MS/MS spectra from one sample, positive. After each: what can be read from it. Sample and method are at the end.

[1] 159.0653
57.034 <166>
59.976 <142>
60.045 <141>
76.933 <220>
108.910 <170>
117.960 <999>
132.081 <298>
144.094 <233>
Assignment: Ion formula probably C7H11O4+. This scan alone may not settle the call. Elutes at 180 s.

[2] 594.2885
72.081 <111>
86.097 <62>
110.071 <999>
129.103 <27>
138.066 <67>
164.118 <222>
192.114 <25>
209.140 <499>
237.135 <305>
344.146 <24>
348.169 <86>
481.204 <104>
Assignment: Ion formula probably C26H40N7O9+. Elutes at 179 s.
Peaks:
481.204 C20H29N6O8+ loss of C6H11NO
237.135 C11H17N4O2+
209.140 C10H17N4O+
164.118 C9H14N3+
138.066 C6H8N3O+
110.071 C5H8N3+
86.097 C5H12N+
72.081 C4H10N+

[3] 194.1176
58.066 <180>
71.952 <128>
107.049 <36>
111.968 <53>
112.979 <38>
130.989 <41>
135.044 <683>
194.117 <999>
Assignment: Likely formula C11H16NO2 ([M]+, ion C11H16NO2+). Elutes at 175 s.
Peaks:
194.117 C11H16NO2+ precursor
135.044 C8H7O2+ loss of C3H9N
107.049 C7H7O+ loss of C4H9NO
58.066 C3H8N+ loss of C8H8O2
Ranked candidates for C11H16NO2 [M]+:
(4-carboxyphenyl)methyl-trimethylazanium, C[N+](C)(C)Cc1ccc(C(=O)O)cc1 (0.48)
(3-carboxyphenyl)methyl-trimethylazanium, C[N+](C)(C)Cc1cccc(C(=O)O)c1 (0.03)
other (0.49)

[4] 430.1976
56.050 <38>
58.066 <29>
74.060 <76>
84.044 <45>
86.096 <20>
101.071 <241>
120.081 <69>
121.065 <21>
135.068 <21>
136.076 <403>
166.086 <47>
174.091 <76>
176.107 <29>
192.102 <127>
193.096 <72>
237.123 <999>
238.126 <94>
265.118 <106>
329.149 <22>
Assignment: [M+H]+ of C22H27N3O6; probably Thr-Tyr-Phe, CC(O)C(N)C(=O)NC(Cc1ccc(O)cc1)C(=O)NC(Cc1ccccc1)C(=O)O or a near isomer. Elutes at 162 s.
Peaks:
265.118 C13H17N2O4+ loss of C9H11NO2
237.123 C12H17N2O3+ loss of C10H11NO3
193.096 C10H13N2O2+
192.102 C11H14NO2+
174.091 C11H12NO+
166.086 C9H12NO2+
136.076 C8H10NO+
120.081 C8H10N+
101.071 C4H9N2O+
84.044 C4H6NO+
74.060 C3H8NO+
Ranked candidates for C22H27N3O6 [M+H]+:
Thr-Tyr-Phe, CC(O)C(N)C(=O)NC(Cc1ccc(O)cc1)C(=O)NC(Cc1ccccc1)C(=O)O (0.74)
other (0.26)

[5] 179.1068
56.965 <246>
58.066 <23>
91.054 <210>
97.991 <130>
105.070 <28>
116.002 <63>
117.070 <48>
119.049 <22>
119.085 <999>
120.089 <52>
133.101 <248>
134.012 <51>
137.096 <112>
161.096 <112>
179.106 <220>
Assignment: Likely formula C11H14O2 ([M+H]+, ion C11H15O2+). Elutes at 164 s.
Peaks:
179.106 C11H15O2+ precursor
161.096 C11H13O+ loss of H2O
137.096 C9H13O+ loss of C2H2O
133.101 C10H13+ loss of CH2O2
119.085 C9H11+ loss of C2H4O2
117.070 C9H9+ loss of C2H6O2
91.054 C7H7+ loss of C4H8O2
Ranked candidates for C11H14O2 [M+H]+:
3-(4-ethylphenyl)propanoic Acid, CCc1ccc(CCC(=O)O)cc1 (0.06)
2-Phenylpropyl Acetate, CC(=O)OCC(C)c1ccccc1 (0.05)
other (0.89)

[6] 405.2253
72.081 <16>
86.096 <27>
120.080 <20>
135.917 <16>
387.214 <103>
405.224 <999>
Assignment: Precursor loses H2O to 387.214. Low-mass fragments fit 86.096 C5H12N+, 72.081 C4H10N+. Commonly read as 86.096 (leucine or isoleucine immonium), though other structures fit. Elutes at 180 s.

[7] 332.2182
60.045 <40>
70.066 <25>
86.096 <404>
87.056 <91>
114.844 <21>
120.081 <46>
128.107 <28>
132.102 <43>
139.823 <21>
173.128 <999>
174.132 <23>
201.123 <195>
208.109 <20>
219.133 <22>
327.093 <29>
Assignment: [M+H]+ of C15H29N3O5; a weak lead is Ser-Ile-Leu, CCC(C)C(NC(=O)C(N)CO)C(=O)NC(CC(C)C)C(=O)O or something close to it. Elutes at 165 s.
Peaks:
201.123 C9H17N2O3+ loss of C6H13NO2
173.128 C8H17N2O2+ loss of C7H13NO3
132.102 C6H14NO2+
120.081 C8H10N+
87.056 C3H7N2O+
86.096 C5H12N+
60.045 C2H6NO+
Ranked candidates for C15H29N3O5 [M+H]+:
Ser-Ile-Ile, CCC(C)C(NC(=O)C(NC(=O)C(N)CO)C(C)CC)C(=O)O (0.16)
Ser-Ile-Leu, CCC(C)C(NC(=O)C(N)CO)C(=O)NC(CC(C)C)C(=O)O (0.10)
Ser-Leu-Leu, CC(C)CC(NC(=O)C(CC(C)C)NC(=O)C(N)CO)C(=O)O (0.04)
Ser-Leu-Ile, CCC(C)C(NC(=O)C(CC(C)C)NC(=O)C(N)CO)C(=O)O (0.04)
other (0.66)

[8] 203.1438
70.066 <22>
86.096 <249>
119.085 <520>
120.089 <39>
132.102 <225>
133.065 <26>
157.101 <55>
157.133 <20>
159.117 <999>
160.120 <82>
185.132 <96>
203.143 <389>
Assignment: Low-mass fragments fit 159.117 C12H15+, 157.101 C12H13+, 119.085 C9H11+. Elutes at 178 s.

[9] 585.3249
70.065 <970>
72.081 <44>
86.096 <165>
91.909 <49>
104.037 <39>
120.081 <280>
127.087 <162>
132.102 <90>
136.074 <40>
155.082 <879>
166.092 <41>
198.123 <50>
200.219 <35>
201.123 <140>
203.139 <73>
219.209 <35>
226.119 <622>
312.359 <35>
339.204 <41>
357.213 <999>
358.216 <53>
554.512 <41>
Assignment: Likely formula C26H44N6O9 ([M+H]+, ion C26H45N6O9+). Elutes at 182 s.
Peaks:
226.119 C10H16N3O3+
203.139 C9H19N2O3+
201.123 C9H17N2O3+
198.123 C9H16N3O2+
155.082 C7H11N2O2+
132.102 C6H14NO2+
127.087 C6H11N2O+
120.081 C8H10N+
86.096 C5H12N+
72.081 C4H10N+
70.065 C4H8N+

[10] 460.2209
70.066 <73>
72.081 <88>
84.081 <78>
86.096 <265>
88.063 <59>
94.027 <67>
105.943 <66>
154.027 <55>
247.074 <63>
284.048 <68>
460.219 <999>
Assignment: Ion formula probably C25H31N3NaO4+. This scan alone may not settle the call. Elutes at 182 s.
Peaks:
460.219 C25H31N3NaO4+ precursor
247.074 C15H9N3O+•
94.027 C3H5NNaO+
86.096 C5H12N+
84.081 C5H10N+
72.081 C4H10N+
70.066 C4H8N+
Ranked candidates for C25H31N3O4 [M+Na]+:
Dicoumaroyl Spermidine, O=C(C=Cc1ccc(O)cc1)NCCCCNCCCNC(=O)C=Cc1ccc(O)cc1 (0.10)
O=C1CC(c2ccc(O)cc2)NCCCN(C(=O)C=Cc2ccc(O)cc2)CCCCN1 (0.09)
Lunarine, O=C1CCC23C=CC(=O)NCCCCNCCCNC(=O)C=Cc4ccc(c2c4)OC3C1 (0.06)
other (0.75)

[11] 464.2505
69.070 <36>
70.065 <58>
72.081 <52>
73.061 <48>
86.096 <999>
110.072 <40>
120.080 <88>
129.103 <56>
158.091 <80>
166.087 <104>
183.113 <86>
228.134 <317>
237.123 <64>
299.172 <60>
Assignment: Likely formula C22H33N5O6 ([M+H]+, ion C22H34N5O6+). Elutes at 162 s.
Peaks:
299.172 C13H23N4O4+ loss of C9H11NO2
237.123 C12H17N2O3+
228.134 C10H18N3O3+
183.113 C9H15N2O2+
166.087 C9H12NO2+
129.103 C6H13N2O+
120.080 C8H10N+
86.096 C5H12N+
72.081 C4H10N+
70.065 C4H8N+
Ranked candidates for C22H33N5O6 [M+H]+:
CC(C)CC(N)C(=O)NC(CC(N)=O)C(=O)NC(C)C(=O)NC(Cc1ccccc1)C(=O)O (in silico) (0.11)
other (0.89)

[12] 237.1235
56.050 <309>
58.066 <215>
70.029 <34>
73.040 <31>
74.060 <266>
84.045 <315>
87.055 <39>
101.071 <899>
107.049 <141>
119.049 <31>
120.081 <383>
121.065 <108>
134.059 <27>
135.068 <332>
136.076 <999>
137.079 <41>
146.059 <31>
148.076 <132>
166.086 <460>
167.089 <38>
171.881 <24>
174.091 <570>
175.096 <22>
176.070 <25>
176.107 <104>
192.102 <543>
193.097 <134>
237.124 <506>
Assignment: Tentative formulas, best first: C12H17N2O3+, score 0.80. The first would be C12H16N2O3 as [M+H]+. If C12H17N2O3+: fragment formulas: 193.097 C10H13N2O2+, 192.102 C11H14NO2+, 176.107 C11H14NO+, 174.091 C11H12NO+, 166.086 C9H12NO2+, 148.076 C9H10NO+, 136.076 C8H10NO+, 121.065 C8H9O+, 120.081 C8H10N+, 107.049 C7H7O+, 101.071 C4H9N2O+, 84.045 C4H6NO+, 74.060 C3H8NO+, 58.066 C3H8N+, 56.050 C3H6N+. Precursor loses CH3NO to 192.102. Elutes at 162 s.

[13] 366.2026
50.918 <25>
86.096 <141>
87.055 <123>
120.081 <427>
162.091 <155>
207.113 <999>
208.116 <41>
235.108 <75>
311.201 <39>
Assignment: Likely formula C18H27N3O5 ([M+H]+, ion C18H28N3O5+). Likely class: Polypeptides. Elutes at 180 s.
Peaks:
235.108 C12H15N2O3+ loss of C6H13NO2
207.113 C11H15N2O2+ loss of C7H13NO3
162.091 C10H12NO+
120.081 C8H10N+
87.055 C3H7N2O+
86.096 C5H12N+
Ranked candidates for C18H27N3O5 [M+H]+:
Ser-Phe-Leu, CC(C)CC(NC(=O)C(Cc1ccccc1)NC(=O)C(N)CO)C(=O)O (0.20)
Ser-Phe-Ile, CCC(C)C(NC(=O)C(Cc1ccccc1)NC(=O)C(N)CO)C(=O)O (0.14)
other (0.66)

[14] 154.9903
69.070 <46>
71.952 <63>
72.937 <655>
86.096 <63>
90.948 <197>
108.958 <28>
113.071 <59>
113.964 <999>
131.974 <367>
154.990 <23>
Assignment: Likely inorganic or metal-containing ion. Elutes at 164 s.

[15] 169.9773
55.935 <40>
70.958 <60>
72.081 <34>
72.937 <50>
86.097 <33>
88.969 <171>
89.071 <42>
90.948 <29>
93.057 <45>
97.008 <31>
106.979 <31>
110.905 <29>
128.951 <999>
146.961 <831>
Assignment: Likely inorganic or metal-containing ion. Elutes at 178 s.

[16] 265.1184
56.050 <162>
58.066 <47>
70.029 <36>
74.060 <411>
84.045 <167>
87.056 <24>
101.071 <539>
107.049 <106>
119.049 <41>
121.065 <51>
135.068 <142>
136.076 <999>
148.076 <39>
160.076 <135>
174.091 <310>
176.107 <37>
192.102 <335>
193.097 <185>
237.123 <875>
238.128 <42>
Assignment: Tentative formulas, best first: C13H17N2O4+, score 0.82. The first would be C13H16N2O4 as [M+H]+. If C13H17N2O4+: fragments: 237.123 C12H17N2O3+, 193.097 C10H13N2O2+, 192.102 C11H14NO2+, 174.091 C11H12NO+, 160.076 C10H10NO+, 136.076 C8H10NO+, 121.065 C8H9O+, 119.049 C8H7O+, 107.049 C7H7O+, 101.071 C4H9N2O+, 84.045 C4H6NO+, 74.060 C3H8NO+, 58.066 C3H8N+, 56.050 C3H6N+. Precursor loses CO to 237.123, C5H7NO3 to 136.076. Elutes at 164 s.

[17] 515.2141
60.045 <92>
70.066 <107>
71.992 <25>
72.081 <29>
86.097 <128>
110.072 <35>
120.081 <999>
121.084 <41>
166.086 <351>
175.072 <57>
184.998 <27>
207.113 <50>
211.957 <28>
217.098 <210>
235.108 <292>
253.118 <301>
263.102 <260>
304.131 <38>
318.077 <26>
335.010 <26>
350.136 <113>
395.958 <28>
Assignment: Likely formula C25H30N4O8 ([M+H]+, ion C25H31N4O8+). Elutes at 170 s.
Peaks:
350.136 C18H22O7+•
263.102 C13H15N2O4+
253.118 C12H17N2O4+
235.108 C12H15N2O3+
217.098 C12H13N2O2+
207.113 C11H15N2O2+
175.072 C6H11N2O4+
166.086 C9H12NO2+
120.081 C8H10N+
86.097 C5H12N+
70.066 C4H8N+
60.045 C2H6NO+
Ranked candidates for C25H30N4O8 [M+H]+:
NC(Cc1ccccc1)C(=O)NC(CC(=O)O)C(=O)NC(CO)C(=O)NC(Cc1ccccc1)C(=O)O (in silico) (0.20)
other (0.80)

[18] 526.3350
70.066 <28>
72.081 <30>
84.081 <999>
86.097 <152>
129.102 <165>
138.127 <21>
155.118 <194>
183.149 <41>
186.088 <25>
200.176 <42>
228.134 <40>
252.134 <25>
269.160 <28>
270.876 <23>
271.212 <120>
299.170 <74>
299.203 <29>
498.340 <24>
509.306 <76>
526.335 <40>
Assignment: Low-mass fragments fit 155.118 C8H15N2O+, 129.102 C6H13N2O+, 86.097 C5H12N+, 84.081 C5H10N+. Commonly read as 86.097 (leucine or isoleucine immonium), 84.081 (lysine or pipecolate immonium), though other structures fit. Elutes at 162 s.

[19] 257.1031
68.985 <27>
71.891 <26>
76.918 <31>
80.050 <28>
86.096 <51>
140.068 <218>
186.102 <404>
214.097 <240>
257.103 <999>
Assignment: [M+H]+ of C13H12N4O2, probably Lumiflavin, Cc1cc2nc3c(O)nc(=O)nc-3n(C)c2cc1C. Likely class: Pteridines and derivatives. Elutes at 171 s.
Peaks:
257.103 C13H13N4O2+ precursor
214.097 C12H12N3O+ loss of HNCO
186.102 C11H12N3+ loss of C2HNO2
80.050 C5H6N+ loss of C8H7N3O2
Ranked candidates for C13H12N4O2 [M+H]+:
Lumiflavin, Cc1cc2nc3c(O)nc(=O)nc-3n(C)c2cc1C (0.80)
other (0.20)

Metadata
Species: Rattus
MS platform: Q Exactive
Preparation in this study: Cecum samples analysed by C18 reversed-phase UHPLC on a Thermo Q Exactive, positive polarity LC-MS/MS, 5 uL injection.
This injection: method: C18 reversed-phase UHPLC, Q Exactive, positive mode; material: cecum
Study: SEED - Rat Cecum
MassIVE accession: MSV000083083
